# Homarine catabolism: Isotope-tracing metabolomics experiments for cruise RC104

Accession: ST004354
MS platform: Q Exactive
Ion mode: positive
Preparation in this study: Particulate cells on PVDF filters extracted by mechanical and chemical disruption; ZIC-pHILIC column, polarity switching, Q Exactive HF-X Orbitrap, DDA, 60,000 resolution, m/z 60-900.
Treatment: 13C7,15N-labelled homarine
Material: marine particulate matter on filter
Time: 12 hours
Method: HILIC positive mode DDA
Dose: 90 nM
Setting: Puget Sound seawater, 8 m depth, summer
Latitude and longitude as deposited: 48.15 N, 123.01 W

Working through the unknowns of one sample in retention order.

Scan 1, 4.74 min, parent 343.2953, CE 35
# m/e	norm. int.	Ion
57.0706	23
85.1018	24
95.0861	25
183.1743	48	C12H23O+ loss of C7H16N2O2
216.0007	102
240.2319	999	C15H30NO+ loss of C4H9NO2
301.9774	27
301.9973	29
-> The ion is C19H39N2O3+. Class: Carboxylic acids and derivatives.
Possible structures (probability): Lauramidopropyl betaine, CCCCCCCCCCCC(=O)NCCC[N+](C)(C)CC(=O)[O-] as [M+H]+, p=30% | acetyloxy-[3-(dodecanoylamino)propyl]-dimethylazanium, CCCCCCCCCCCC(=O)NCCC[N+](C)(C)OC(C)=O as [M]+, p=5% | not listed, p=65%

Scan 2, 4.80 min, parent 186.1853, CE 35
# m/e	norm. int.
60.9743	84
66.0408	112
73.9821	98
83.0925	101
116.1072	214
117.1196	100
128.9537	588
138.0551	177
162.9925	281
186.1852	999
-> Small ions: 116.1072 C6H14NO+. No formula scored well. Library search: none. The spectrum may be mixed.

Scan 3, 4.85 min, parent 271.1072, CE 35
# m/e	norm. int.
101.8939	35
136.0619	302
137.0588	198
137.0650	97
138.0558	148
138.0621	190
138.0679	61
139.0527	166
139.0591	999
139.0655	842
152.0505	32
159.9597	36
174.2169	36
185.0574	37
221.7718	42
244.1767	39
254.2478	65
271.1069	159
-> Precursor loses C5H8O4 to 139.0655. Small ions: 136.0619 C5H6N5+. Often a marker: 136.0619 (protonated adenine); isomers are possible. No formula scored well. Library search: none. The spectrum may be mixed.
